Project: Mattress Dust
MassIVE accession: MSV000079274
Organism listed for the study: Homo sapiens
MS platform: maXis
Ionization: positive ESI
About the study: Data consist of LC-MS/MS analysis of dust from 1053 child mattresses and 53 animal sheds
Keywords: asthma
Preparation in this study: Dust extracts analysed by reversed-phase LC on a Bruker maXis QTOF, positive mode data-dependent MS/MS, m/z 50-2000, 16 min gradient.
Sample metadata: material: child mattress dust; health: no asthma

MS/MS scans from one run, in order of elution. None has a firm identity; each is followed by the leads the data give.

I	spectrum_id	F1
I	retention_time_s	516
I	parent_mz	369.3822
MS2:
111.1165 [106], 324.3251 [9999] [C21H42NO+ (loss of C2H7N)], 325.3283 [2369], 326.3305 [259], 369.3821 [2215] [C23H49N2O+ precursor]
//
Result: Likely Stearamidopropyl dimethylamine, CCCCCCCCCCCCCCCCCC(=O)NCCCN(C)C or a close isomer (C23H48N2O, [M+H]+).
Possible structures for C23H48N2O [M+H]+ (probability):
Stearamidopropyl dimethylamine, CCCCCCCCCCCCCCCCCC(=O)NCCCN(C)C: 80%
something else: 20%

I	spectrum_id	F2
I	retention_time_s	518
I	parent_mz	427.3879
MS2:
109.1029 [153], 267.2634 [137], 295.2612 [140], 309.2751 [1583] [C20H37O2+ (loss of C5H14N2O)], 310.2788 [565], 324.3248 [9999] [C21H42NO+ (loss of C4H9NO2)], 325.3260 [2883], 326.3306 [229], 386.1759 [175]
//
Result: Tentatively carboxymethyl-dimethyl-[3-(octadecanoylamino)propyl]azanium, CCCCCCCCCCCCCCCCCC(=O)NCCC[N+](C)(C)CC(=O)[O-] or a related isomer (C25H50N2O3, [M+H]+).
Possible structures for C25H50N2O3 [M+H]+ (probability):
carboxymethyl-dimethyl-[3-(octadecanoylamino)propyl]azanium, CCCCCCCCCCCCCCCCCC(=O)NCCC[N+](C)(C)CC(=O)[O-]: 68%
CC(C)CCCCCCCCCCCCCCC(=O)NCCC[N+](C)(C)CC(=O)[O-]: 6%
something else: 26%

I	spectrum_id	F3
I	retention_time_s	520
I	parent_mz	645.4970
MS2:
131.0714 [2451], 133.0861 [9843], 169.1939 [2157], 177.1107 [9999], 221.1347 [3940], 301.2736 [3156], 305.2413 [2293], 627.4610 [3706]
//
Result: Candidate ion formulas, none certain: C35H70N2O6P+, score 0.16. Small ions: 169.1939 C12H25+.

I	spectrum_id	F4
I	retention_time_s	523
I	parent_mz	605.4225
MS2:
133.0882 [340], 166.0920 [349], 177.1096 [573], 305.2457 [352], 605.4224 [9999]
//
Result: Ion formula probably C30H62NaO10+. This scan alone may not settle the call.

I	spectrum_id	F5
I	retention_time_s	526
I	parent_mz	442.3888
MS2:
107.0861 [100], 109.1019 [105], 309.2775 [9999] [C20H37O2+ (loss of C6H15NO2)], 310.2814 [2250], 311.2841 [163], 323.2921 [428] [C21H39O2+ (loss of C5H13NO2)], 385.2906 [115], 442.3877 [976] [C26H52NO4+ precursor]
//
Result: Ion formula probably C26H52NO4+. This scan alone may not settle the call.

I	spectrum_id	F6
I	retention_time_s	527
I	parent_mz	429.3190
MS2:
297.2794 [89], 309.2779 [74], 311.2937 [5414] [C20H39O2+ (loss of C2H7NaO4)], 312.2964 [1097], 313.2982 [74], 324.3270 [95], 325.3274 [59], 429.3183 [9999] [C22H46NaO6+ precursor]
//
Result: Likely Laureth-5, CCCCCCCCCCCCOCCOCCOCCOCCOCCO or a close isomer (C22H46O6, [M+Na]+). This ion alone may not settle the call.

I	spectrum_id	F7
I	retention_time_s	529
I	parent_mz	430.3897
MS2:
311.2950 [9999] [C20H39O2+ (loss of C5H13NO2)], 311.8731 [129], 312.2973 [2883], 313.2985 [277], 430.3885 [1091] [C25H52NO4+ precursor]
//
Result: Tentatively bis(2-hydroxyethyl)-methyl-(2-octadecanoyloxyethyl)azanium, CCCCCCCCCCCCCCCCCC(=O)OCC[N+](C)(CCO)CCO or a related isomer (C25H52NO4, [M]+).
Possible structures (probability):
bis(2-hydroxyethyl)-methyl-(2-octadecanoyloxyethyl)azanium, CCCCCCCCCCCCCCCCCC(=O)OCC[N+](C)(CCO)CCO as [M]+: 62%
2-(2-prop-2-enoxyethoxy)ethyl octadecanoate, C=CCOCCOCCOC(=O)CCCCCCCCCCCCCCCCC as [M+NH4]+: 4%
2-[2-[2-(methylamino)ethoxy]ethoxy]ethyl octadecanoate, CCCCCCCCCCCCCCCCCC(=O)OCCOCCOCCNC as [M+H]+: 3%
something else: 31%

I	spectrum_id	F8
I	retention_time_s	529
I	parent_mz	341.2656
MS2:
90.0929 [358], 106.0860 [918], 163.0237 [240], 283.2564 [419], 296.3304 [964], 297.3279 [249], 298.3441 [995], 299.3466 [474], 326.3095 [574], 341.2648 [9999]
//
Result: Small ions: 106.0860 C4H12NO2+, 90.0929 C4H12NO+.
